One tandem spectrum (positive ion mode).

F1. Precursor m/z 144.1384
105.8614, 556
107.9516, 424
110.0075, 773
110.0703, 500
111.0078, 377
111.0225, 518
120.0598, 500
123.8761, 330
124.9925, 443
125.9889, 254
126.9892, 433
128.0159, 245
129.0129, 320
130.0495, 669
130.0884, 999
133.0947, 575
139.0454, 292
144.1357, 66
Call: Ion formula probably C8H18NO+. Much of the strong signal is not assigned to this ion. Elutes at 0.3 min.

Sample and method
Organism: Homo sapiens
MS platform: maXis
Run details: material: skin swab; method: electrospray ionization (positive), C18 reverse phase, maXis Impact; clinical group: healthy; extract: ethanol-water (1:1)
Title: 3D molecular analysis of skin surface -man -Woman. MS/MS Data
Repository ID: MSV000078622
